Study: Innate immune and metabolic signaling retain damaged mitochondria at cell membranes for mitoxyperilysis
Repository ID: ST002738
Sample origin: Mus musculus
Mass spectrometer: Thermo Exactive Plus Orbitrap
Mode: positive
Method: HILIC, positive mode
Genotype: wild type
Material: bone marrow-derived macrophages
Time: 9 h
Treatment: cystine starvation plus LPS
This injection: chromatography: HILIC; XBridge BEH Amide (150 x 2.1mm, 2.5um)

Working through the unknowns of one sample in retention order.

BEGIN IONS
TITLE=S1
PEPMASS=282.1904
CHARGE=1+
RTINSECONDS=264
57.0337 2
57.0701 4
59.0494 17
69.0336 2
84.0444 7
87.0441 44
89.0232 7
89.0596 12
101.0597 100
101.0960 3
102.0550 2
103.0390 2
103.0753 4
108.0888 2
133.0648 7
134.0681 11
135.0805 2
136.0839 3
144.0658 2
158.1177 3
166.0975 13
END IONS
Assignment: Ion C12H28NO6+, likely [M+NH4]+ of C12H24O6; structure open. This ion alone may not settle the call.
Annotated peaks: 59.0494: C3H7O+; 87.0441: C4H7O2+ loss of C8H21NO4; 89.0232: C3H5O3+ loss of C9H23NO3; 89.0596: C4H9O2+ loss of C8H19NO4; 101.0597: C5H9O2+ loss of C7H19NO4; 133.0648: C9H9O+ loss of C3H19NO5

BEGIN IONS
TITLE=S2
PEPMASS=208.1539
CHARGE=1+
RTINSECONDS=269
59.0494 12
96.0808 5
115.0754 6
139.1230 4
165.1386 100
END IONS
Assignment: The ion is C9H22NO4+. This ion alone may not settle the call. Much of the strong signal is not assigned to this ion.

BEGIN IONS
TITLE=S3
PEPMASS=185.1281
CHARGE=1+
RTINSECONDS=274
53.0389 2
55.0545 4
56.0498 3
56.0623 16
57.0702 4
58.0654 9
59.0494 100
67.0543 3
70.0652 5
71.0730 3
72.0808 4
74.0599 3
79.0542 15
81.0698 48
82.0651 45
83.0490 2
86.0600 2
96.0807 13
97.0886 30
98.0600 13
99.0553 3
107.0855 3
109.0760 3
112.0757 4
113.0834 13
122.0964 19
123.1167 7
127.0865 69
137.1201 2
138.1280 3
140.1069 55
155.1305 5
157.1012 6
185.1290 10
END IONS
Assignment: Ion C9H17N2O2+, likely [M+H]+ of C9H16N2O2; structure open.
Annotated peaks: 58.0654: C3H8N+ loss of C6H9NO2; 59.0494: C3H7O+ loss of C6H10N2O; 70.0652: C4H8N+ loss of C5H9NO2; 79.0542: C6H7+ loss of C3H10N2O2; 81.0698: C6H9+ loss of C3H8N2O2; 82.0651: C5H8N+ loss of C4H9NO2; 96.0807: C6H10N+ loss of C3H7NO2; 98.0600: C5H8NO+ loss of C4H9NO; 112.0757: C6H10NO+ loss of C3H7NO; 122.0964: C8H12N+ loss of CH5NO2; 127.0865: C6H11N2O+ loss of C3H6O; 140.1069: C8H14NO+ loss of CH3NO; 185.1290: C9H17N2O2+ precursor

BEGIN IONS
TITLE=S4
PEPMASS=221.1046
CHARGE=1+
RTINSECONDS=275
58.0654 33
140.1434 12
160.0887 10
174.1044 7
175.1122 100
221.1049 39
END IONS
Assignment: By mass alone: 140.1434 C9H18N+, 58.0654 C3H8N+. Tentative formulas, best first: C9H18ClN2O2+, score 0.26.

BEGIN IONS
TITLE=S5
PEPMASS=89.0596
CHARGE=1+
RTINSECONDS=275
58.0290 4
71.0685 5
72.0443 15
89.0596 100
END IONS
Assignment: Best ion formula, uncertain: C4H9O2+. This ion alone may not settle the call.

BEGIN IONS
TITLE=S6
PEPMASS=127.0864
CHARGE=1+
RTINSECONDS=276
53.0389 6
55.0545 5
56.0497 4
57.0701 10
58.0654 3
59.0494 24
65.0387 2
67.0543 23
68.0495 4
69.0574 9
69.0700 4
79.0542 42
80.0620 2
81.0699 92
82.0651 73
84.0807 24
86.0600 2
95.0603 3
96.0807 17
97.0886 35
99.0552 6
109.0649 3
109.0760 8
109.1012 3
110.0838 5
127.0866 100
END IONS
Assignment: The ion is C6H11N2O+.

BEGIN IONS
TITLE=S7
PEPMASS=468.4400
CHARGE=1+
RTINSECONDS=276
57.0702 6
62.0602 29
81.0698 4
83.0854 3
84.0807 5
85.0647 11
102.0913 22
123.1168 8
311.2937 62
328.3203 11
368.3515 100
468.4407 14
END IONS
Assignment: [M+H]+ of C29H57NO3; probably CCCCCCCCCCCCCCCCCC(=O)OCCN1C(C)(C)CC(O)CC1(C)C or a near isomer. Class: Fatty Acyls.
Annotated peaks: 57.0702: C4H9+; 62.0602: C2H8NO+; 84.0807: C5H10N+; 85.0647: C5H9O+; 102.0913: C5H12NO+; 123.1168: C9H15+; 311.2937: C20H39O2+ loss of C9H19NO; 328.3203: C20H42NO2+ loss of C9H16O; 368.3515: C23H46NO2+ loss of C6H12O; 468.4407: C29H58NO3+ precursor
Chance of each structure for C29H57NO3 [M+H]+: CCCCCCCCCCCCCCCCCC(=O)OCCN1C(C)(C)CC(O)CC1(C)C: 72%; something else: 28%

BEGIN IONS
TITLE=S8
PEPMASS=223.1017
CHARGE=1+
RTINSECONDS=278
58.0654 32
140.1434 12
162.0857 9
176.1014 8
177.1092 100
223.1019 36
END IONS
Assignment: By mass alone: 58.0654 C3H8N+.

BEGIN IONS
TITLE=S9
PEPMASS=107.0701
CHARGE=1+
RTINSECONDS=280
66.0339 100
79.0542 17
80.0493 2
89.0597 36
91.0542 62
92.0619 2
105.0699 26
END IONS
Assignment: The ion is C4H11O3+. Much of the strong signal is not assigned to this ion.

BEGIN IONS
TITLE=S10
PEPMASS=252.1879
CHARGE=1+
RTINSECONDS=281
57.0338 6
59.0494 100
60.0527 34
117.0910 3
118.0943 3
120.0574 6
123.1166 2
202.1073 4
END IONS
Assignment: Tentatively Tetrapropylene glycol, CC(O)COC(C)COC(C)COC(C)CO (C12H26O5, [M+H]+). What was isolated is the M+1 isotope of that ion.

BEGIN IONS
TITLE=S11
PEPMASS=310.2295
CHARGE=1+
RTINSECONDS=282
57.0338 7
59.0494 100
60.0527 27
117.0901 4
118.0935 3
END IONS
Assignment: Ion C15H33O6+, likely [M+H]+ of C15H32O6; structure open. What was isolated is the M+1 isotope of that ion.

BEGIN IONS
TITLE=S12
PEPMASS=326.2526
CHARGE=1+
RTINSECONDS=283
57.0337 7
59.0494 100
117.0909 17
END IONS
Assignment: Tentatively PPG (5), CC(O)COC(C)COC(C)COC(C)COC(C)CO (C15H32O6, [M+NH4]+).
Annotated peaks: 57.0337: C3H5O+; 59.0494: C3H7O+; 117.0909: C6H13O2+
Chance of each structure for C15H32O6 [M+NH4]+: PPG (5), CC(O)COC(C)COC(C)COC(C)COC(C)CO: 70%; OCCCOCCCOCCCOCCCOCCCO: 9%; CC(O)COCC(C)OC(C)COCC(C)OC(C)CO: 3%; something else: 18%

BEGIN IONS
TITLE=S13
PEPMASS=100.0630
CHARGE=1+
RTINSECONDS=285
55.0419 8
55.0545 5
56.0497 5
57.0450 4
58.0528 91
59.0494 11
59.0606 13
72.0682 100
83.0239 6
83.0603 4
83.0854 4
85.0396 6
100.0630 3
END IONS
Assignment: Losses from the precursor: CO to 72.0682, C2H2O to 58.0528. By mass alone: 85.0396 C3H5N2O+, 59.0606 C2H7N2+, 59.0494 C3H7O+, 55.0545 C4H7+.

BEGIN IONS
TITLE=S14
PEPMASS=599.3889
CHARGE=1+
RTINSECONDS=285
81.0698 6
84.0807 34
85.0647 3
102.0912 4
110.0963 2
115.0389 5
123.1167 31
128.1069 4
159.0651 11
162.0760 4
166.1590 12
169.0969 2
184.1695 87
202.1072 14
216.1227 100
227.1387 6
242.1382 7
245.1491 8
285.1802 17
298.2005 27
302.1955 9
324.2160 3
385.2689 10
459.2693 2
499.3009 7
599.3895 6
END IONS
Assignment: Best ion formula, uncertain: C31H55N2O9+.
Annotated peaks: 81.0698: C6H9+; 84.0807: C5H10N+; 115.0389: C5H7O3+; 123.1167: C9H15+; 159.0651: C7H11O4+; 166.1590: C11H20N+; 184.1695: C11H22NO+; 202.1072: C9H16NO4+; 216.1227: C10H18NO4+; 227.1387: C11H19N2O3+; 242.1382: C12H20NO4+; 245.1491: C11H21N2O4+; 285.1802: C14H25N2O4+; 298.2005: C16H28NO4+; 302.1955: C15H28NO5+; 385.2689: C20H37N2O5+; 499.3009: C25H43N2O8+ loss of C6H12O; 599.3895: C31H55N2O9+ precursor

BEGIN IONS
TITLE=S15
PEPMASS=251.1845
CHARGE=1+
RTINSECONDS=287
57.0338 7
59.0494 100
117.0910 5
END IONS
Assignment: Tentatively Tetrapropylene glycol, CC(O)COC(C)COC(C)COC(C)CO (C12H26O5, [M+H]+).
Annotated peaks: 57.0338: C3H5O+ loss of C9H22O4; 59.0494: C3H7O+ loss of C9H20O4; 117.0910: C6H13O2+ loss of C6H14O3
Chance of each structure for C12H26O5 [M+H]+: Tetrapropylene glycol, CC(O)COC(C)COC(C)COC(C)CO: 53%; CC(O)COCC(C)OC(C)COCC(C)O: 7%; 1-[2-[2-(2-hydroxypropoxy)propoxy]propoxy]propan-2-ol, CC(O)COCC(C)OCC(C)OCC(C)O: 6%; 3-[3-[3-(3-hydroxypropoxy)propoxy]propoxy]propan-1-ol, OCCCOCCCOCCCOCCCO: 4%; something else: 30%

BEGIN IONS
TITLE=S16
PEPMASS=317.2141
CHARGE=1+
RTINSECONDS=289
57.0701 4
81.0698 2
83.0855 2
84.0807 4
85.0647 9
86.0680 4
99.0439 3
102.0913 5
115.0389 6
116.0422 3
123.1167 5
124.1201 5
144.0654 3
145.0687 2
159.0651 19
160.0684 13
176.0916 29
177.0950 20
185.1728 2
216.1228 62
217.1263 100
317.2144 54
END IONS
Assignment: The ion is C16H30NO5+. What was isolated is the M+1 isotope of that ion.
